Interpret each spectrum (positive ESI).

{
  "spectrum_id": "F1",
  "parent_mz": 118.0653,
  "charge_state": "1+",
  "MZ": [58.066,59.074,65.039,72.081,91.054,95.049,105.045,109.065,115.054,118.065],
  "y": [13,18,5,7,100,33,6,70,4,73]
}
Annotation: Ion formula C8H8N+; adduct and structure open. Possibly formed in the source. Retention 145 s.

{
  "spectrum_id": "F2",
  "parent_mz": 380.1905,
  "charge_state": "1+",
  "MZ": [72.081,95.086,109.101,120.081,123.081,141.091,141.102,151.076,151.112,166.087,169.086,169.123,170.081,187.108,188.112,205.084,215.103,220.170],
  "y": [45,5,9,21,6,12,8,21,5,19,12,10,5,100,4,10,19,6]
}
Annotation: Ion formula probably C16H30NO9+. A better scan would help confirm this. Retention 135 s.
Fragment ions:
- 95.086 = C7H11+
- 109.101 = C8H13+
- 123.081 = C8H11O+
- 141.091 = C8H13O2+
- 151.076 = C9H11O2+
- 151.112 = C10H15O+
- 166.087 = C9H12NO2+
- 169.086 = C9H13O3+
- 169.123 = C10H17O2+
- 170.081 = C8H12NO3+
- 220.170 = C14H22NO+

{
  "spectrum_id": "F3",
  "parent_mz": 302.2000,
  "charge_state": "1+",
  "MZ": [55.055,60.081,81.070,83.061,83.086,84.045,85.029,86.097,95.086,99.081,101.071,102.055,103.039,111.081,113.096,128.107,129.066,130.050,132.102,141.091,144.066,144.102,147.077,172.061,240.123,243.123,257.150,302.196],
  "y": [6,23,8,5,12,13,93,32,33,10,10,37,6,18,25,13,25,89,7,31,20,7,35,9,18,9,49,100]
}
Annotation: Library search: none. No confident formula. Low-mass fragments fit 102.055 C4H8NO2+, 101.071 C4H9N2O+, 95.086 C7H11+, 86.097 C5H12N+, 85.029 C4H5O2+, 84.045 C4H6NO+, 83.086 C6H11+, 83.061 C4H7N2+, 81.070 C6H9+, 60.081 C3H10N+, 55.055 C4H7+. Possible markers: 86.097 (leucine or isoleucine immonium), 85.029 (the acylcarnitine marker). Retention 136 s.

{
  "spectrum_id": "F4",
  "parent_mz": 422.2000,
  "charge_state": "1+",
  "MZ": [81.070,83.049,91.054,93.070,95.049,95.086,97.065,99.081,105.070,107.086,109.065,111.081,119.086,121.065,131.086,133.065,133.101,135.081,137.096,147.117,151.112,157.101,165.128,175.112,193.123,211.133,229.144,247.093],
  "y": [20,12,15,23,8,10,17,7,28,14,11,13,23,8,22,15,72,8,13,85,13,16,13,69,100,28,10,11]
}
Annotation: Ion formula probably C18H32NO10+. Retention 137 s.
Fragment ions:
- 81.070 = C6H9+
- 83.049 = C5H7O+
- 91.054 = C7H7+
- 93.070 = C7H9+
- 95.049 = C6H7O+
- 95.086 = C7H11+
- 97.065 = C6H9O+
- 99.081 = C6H11O+
- 105.070 = C8H9+
- 107.086 = C8H11+
- 109.065 = C7H9O+
- 111.081 = C7H11O+
- 119.086 = C9H11+
- 121.065 = C8H9O+
- 131.086 = C10H11+
- 133.065 = C9H9O+
- 133.101 = C10H13+
- 135.081 = C9H11O+
- 137.096 = C9H13O+
- 147.117 = C11H15+
- 151.112 = C10H15O+
- 157.101 = C12H13+
- 165.128 = C11H17O+
- 175.112 = C12H15O+
- 193.123 = C12H17O2+
- 211.133 = C12H19O3+
- 229.144 = C12H21O4+

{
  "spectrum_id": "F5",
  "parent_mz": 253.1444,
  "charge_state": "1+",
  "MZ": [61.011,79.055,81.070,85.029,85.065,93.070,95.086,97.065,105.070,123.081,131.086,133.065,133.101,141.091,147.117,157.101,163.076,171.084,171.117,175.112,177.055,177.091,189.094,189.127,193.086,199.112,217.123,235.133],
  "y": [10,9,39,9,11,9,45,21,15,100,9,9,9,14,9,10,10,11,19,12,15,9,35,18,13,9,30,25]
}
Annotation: C14H21O4+; most likely C14H20O4 as [M+H]+. No structure assigned. Retention 142 s.
Fragment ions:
- 79.055 = C6H7+
- 81.070 = C6H9+
- 85.029 = C4H5O2+
- 85.065 = C5H9O+
- 93.070 = C7H9+
- 95.086 = C7H11+
- 97.065 = C6H9O+
- 105.070 = C8H9+
- 123.081 = C8H11O+
- 131.086 = C10H11+
- 133.065 = C9H9O+
- 133.101 = C10H13+
- 141.091 = C8H13O2+
- 147.117 = C11H15+
- 157.101 = C12H13+ (C2H8O4 lost)
- 163.076 = C10H11O2+ (C4H10O2 lost)
- 171.117 = C13H15+ (CH6O4 lost)
- 175.112 = C12H15O+ (C2H6O3 lost)
- 177.091 = C11H13O2+ (C3H8O2 lost)
- 189.127 = C13H17O+ (CH2O2 + H2O lost)
- 193.086 = C11H13O3+ (C3H8O lost)
- 199.112 = C14H15O+ (3 H2O lost)
- 217.123 = C14H17O2+ (2 H2O lost)
- 235.133 = C14H19O3+ (H2O lost)

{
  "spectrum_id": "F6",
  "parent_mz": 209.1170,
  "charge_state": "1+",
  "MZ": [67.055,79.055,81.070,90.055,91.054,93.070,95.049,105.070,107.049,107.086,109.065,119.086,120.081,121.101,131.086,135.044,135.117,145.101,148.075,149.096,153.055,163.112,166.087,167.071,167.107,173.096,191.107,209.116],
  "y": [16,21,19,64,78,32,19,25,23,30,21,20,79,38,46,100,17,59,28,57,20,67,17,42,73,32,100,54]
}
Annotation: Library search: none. No confident formula. Mass differences fit H2O to 191.107, C2H2O to 167.107, CH2O2 to 163.112, CH2O2 + H2O to 145.101. Low-mass fragments fit 145.101 C11H13+, 135.117 C10H15+, 131.086 C10H11+, 121.101 C9H13+, 119.086 C9H11+, 107.086 C8H11+, 105.070 C8H9+, 93.070 C7H9+, 91.054 C7H7+, 81.070 C6H9+, 79.055 C6H7+, 67.055 C5H7+. Possible markers: 91.054 (benzyl or tropylium). Retention 141 s.

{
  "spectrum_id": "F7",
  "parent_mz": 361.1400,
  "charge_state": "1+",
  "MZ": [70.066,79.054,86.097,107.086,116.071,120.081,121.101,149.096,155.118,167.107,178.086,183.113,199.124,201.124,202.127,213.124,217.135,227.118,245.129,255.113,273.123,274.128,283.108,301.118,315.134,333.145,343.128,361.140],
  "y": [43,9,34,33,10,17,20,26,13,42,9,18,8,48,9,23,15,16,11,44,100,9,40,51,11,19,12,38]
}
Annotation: C18H21N2O6+; most likely C18H20N2O6 as [M+H]+. No structure assigned. A better scan would help confirm this. Retention 141 s.
Chance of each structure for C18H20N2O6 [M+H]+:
- CC1=C(CCC(=O)O)C(=Cc2[nH]c(C=O)c(C)c2CCC(=O)O)NC1=O (in silico) 7%
- Cc1c(-c2[nH]c(C=O)c(CCC(=O)O)c2C)[nH]c(C=O)c1CCC(=O)O (in silico) 3%
- Cc1c(C=O)[nH]c(-c2[nH]c(C=O)c(C)c2CCC(=O)O)c1CCC(=O)O (in silico) 3%
- something else 87%
Fragment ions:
- 70.066 = C4H8N+
- 79.054 = C6H7+
- 86.097 = C5H12N+
- 107.086 = C8H11+
- 116.071 = C5H10NO2+
- 120.081 = C8H10N+
- 121.101 = C9H13+
- 149.096 = C10H13O+
- 155.118 = C8H15N2O+
- 167.107 = C10H15O2+
- 178.086 = C10H12NO2+
- 183.113 = C9H15N2O2+
- 199.124 = C13H15N2+
- 213.124 = C10H17N2O3+
- 217.135 = C13H17N2O+
- 227.118 = C14H15N2O+
- 245.129 = C14H17N2O2+
- 255.113 = C15H15N2O2+
- 273.123 = C15H17N2O3+ (C3H4O3 lost)
- 283.108 = C16H15N2O3+ (C2H6O3 lost)
- 301.118 = C16H17N2O4+ (C2H4O2 lost)
- 315.134 = C17H19N2O4+ (CH2O2 lost)
- 333.145 = C17H21N2O5+ (CO lost)
- 343.128 = C18H19N2O5+ (H2O lost)
- 361.140 = C18H21N2O6+ (precursor)

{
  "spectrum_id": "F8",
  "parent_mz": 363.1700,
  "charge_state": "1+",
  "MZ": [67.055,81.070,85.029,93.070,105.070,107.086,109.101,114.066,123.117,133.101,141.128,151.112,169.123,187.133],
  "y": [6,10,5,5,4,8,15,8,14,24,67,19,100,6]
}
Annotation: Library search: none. No confident formula. Low-mass fragments fit 151.112 C10H15O+, 133.101 C10H13+, 123.117 C9H15+, 109.101 C8H13+, 107.086 C8H11+, 93.070 C7H9+, 85.029 C4H5O2+, 81.070 C6H9+, 67.055 C5H7+. Retention 146 s.

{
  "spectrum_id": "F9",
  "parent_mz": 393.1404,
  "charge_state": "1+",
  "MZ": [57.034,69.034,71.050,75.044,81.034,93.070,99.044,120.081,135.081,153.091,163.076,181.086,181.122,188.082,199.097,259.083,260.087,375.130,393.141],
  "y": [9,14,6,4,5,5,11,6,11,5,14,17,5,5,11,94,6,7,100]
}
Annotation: C17H21N4O7+; most likely C17H20N4O7 as [M+H]+. No structure assigned. Retention 140 s.
Chance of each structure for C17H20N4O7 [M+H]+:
- Cc1cc2nc3c(=O)[nH]c(=O)nc-3n(CC(O)C(O)C(O)CO)c2cc1CO 6%
- Riboflavol, Cc1cc2nc3c(=O)n(O)c(=O)nc-3n(CC(O)C(O)C(O)CO)c2cc1C 5%
- Cc1cc2c(nc3c(=O)[nH]c(=O)nc-3n2CC(O)C(O)C(O)CO)c(O)c1C (in silico) 3%
- something else 86%
Fragment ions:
- 57.034 = C3H5O+
- 69.034 = C4H5O+
- 71.050 = C4H7O+
- 75.044 = C3H7O2+
- 81.034 = C5H5O+
- 93.070 = C7H9+
- 99.044 = C5H7O2+
- 120.081 = C8H10N+
- 135.081 = C9H11O+
- 153.091 = C9H13O2+
- 163.076 = C10H11O2+
- 181.086 = C10H13O3+
- 181.122 = C11H17O2+
- 188.082 = C10H10N3O+
- 199.097 = C10H15O4+
- 375.130 = C17H19N4O6+ (H2O lost)
- 393.141 = C17H21N4O7+ (precursor)

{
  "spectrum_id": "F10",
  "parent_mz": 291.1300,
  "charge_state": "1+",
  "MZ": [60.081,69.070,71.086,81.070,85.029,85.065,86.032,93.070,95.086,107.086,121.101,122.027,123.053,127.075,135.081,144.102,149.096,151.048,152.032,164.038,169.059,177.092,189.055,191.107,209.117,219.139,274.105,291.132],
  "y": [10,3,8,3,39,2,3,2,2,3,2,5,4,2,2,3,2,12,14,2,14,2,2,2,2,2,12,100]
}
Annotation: C13H20N2NaO4+; most likely C13H20N2O4 as [M+Na]+. No structure assigned. Retention 143 s.
Fragment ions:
- 60.081 = C3H10N+
- 69.070 = C5H9+
- 71.086 = C5H11+
- 81.070 = C6H9+
- 85.029 = C4H5O2+
- 85.065 = C5H9O+
- 93.070 = C7H9+
- 95.086 = C7H11+
- 107.086 = C8H11+
- 121.101 = C9H13+
- 123.053 = C4H8N2NaO+
- 127.075 = C7H11O2+
- 135.081 = C9H11O+
- 144.102 = C7H14NO2+
- 149.096 = C10H13O+
- 151.048 = C5H8N2NaO2+
- 152.032 = C5H7NNaO3+
- 169.059 = C5H10N2NaO3+
- 177.092 = C11H13O2+
- 189.055 = C11H9O3+
- 191.107 = C12H15O2+
- 209.117 = C12H17O3+ (CH3N2NaO lost)
- 274.105 = C13H17NNaO4+ (NH3 lost)
- 291.132 = C13H20N2NaO4+ (precursor)

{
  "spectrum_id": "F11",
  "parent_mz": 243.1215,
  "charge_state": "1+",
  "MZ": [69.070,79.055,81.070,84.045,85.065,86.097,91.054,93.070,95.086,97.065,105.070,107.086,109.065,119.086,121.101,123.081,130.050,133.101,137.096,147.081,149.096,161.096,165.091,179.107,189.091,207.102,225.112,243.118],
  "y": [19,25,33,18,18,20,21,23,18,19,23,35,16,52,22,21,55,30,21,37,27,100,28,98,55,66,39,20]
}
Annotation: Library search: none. No confident formula. Mass differences fit H2O to 225.112. Low-mass fragments fit 133.101 C10H13+, 121.101 C9H13+, 119.086 C9H11+, 107.086 C8H11+, 105.070 C8H9+, 95.086 C7H11+, 93.070 C7H9+, 91.054 C7H7+, 86.097 C5H12N+, 85.065 C5H9O+, 84.045 C4H6NO+, 81.070 C6H9+, 79.055 C6H7+, 69.070 C5H9+. Possible markers: 91.054 (benzyl or tropylium), 86.097 (leucine or isoleucine immonium), 84.045 (glutamate or glutamine fragment). Retention 137 s.

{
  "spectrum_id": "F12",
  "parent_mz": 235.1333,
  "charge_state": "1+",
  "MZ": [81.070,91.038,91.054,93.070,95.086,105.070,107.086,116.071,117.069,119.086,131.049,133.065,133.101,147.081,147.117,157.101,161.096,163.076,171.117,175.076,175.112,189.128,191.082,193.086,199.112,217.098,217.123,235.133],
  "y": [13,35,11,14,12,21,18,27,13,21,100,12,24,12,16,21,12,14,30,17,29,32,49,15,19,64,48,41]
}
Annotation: Ion formula C14H19O3+; adduct and structure open. A better scan would help confirm this. Retention 146 s.
Fragment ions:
- 81.070 = C6H9+
- 91.054 = C7H7+
- 93.070 = C7H9+
- 95.086 = C7H11+
- 105.070 = C8H9+
- 107.086 = C8H11+
- 117.069 = C9H9+
- 119.086 = C9H11+
- 131.049 = C9H7O+
- 133.065 = C9H9O+
- 133.101 = C10H13+
- 147.081 = C10H11O+ (C4H8O2 lost)
- 147.117 = C11H15+ (C3H4O3 lost)
- 157.101 = C12H13+ (C2H6O3 lost)
- 161.096 = C11H13O+ (C3H6O2 lost)
- 163.076 = C10H11O2+ (C4H8O lost)
- 171.117 = C13H15+ (CH2O2 + H2O lost)
- 175.076 = C11H11O2+ (C3H8O lost)
- 175.112 = C12H15O+ (C2H4O2 lost)
- 189.128 = C13H17O+ (CH2O2 lost)
- 199.112 = C14H15O+ (2 H2O lost)
- 217.123 = C14H17O2+ (H2O lost)
- 235.133 = C14H19O3+ (precursor)

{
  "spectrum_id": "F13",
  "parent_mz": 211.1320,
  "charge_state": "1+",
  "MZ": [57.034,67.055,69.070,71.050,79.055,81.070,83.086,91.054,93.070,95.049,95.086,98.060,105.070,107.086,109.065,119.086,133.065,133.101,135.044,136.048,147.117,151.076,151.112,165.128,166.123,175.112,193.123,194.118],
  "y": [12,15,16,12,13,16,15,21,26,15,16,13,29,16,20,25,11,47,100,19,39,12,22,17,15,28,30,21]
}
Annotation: Ion formula C12H19O3+; adduct and structure open. A better scan would help confirm this. Retention 139 s.
Fragment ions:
- 57.034 = C3H5O+
- 67.055 = C5H7+
- 69.070 = C5H9+
- 71.050 = C4H7O+
- 79.055 = C6H7+
- 81.070 = C6H9+
- 83.086 = C6H11+
- 91.054 = C7H7+
- 93.070 = C7H9+
- 95.049 = C6H7O+
- 95.086 = C7H11+
- 105.070 = C8H9+
- 107.086 = C8H11+
- 109.065 = C7H9O+
- 119.086 = C9H11+ (C3H8O3 lost)
- 133.065 = C9H9O+ (C3H10O2 lost)
- 133.101 = C10H13+ (C2H6O3 lost)
- 147.117 = C11H15+ (CH2O2 + H2O lost)
- 151.076 = C9H11O2+ (C3H8O lost)
- 151.112 = C10H15O+ (C2H4O2 lost)
- 165.128 = C11H17O+ (CH2O2 lost)
- 175.112 = C12H15O+ (2 H2O lost)
- 193.123 = C12H17O2+ (H2O lost)

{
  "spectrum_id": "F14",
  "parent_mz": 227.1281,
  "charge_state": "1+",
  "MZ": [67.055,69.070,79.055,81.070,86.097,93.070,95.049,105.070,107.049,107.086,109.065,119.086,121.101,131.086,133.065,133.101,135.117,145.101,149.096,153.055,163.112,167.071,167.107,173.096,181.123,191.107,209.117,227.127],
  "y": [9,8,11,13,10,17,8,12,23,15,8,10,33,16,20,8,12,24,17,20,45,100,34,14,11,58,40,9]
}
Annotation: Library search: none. No confident formula. Mass differences fit H2O to 209.117, 2 H2O to 191.107, C2H4O2 to 167.107, CH2O2 + H2O to 163.112. Low-mass fragments fit 163.112 C11H15O+, 153.055 C8H9O3+, 149.096 C10H13O+, 135.117 C10H15+, 133.101 C10H13+, 121.101 C9H13+, 119.086 C9H11+, 107.086 C8H11+, 105.070 C8H9+, 95.049 C6H7O+, 93.070 C7H9+, 86.097 C5H12N+, 81.070 C6H9+, 79.055 C6H7+, 69.070 C5H9+, 67.055 C5H7+. Retention 142 s.

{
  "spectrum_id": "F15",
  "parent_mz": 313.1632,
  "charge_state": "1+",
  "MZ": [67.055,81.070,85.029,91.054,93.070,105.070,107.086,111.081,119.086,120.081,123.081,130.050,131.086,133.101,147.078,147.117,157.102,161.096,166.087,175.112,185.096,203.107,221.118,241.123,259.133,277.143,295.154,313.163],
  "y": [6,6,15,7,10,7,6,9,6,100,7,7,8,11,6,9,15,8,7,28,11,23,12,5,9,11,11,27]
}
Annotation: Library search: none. No confident formula. Mass differences fit H2O to 295.154, 2 H2O to 277.143. Low-mass fragments fit 157.102 C12H13+, 147.117 C11H15+, 133.101 C10H13+, 131.086 C10H11+, 120.081 C8H10N+, 119.086 C9H11+, 107.086 C8H11+, 105.070 C8H9+, 93.070 C7H9+, 91.054 C7H7+, 85.029 C4H5O2+, 81.070 C6H9+, 67.055 C5H7+. Possible markers: 120.081 (phenylalanine immonium). Retention 145 s.

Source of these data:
Species: Homo sapiens
MS platform: Q Exactive
Preparation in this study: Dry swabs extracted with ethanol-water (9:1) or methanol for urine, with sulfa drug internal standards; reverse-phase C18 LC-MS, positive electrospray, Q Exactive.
Material: urine
Method: C18 positive ESI, Q Exactive
Extract: methanol
Clinical group: healthy
Dataset: Amerindians UrbanizationGradient
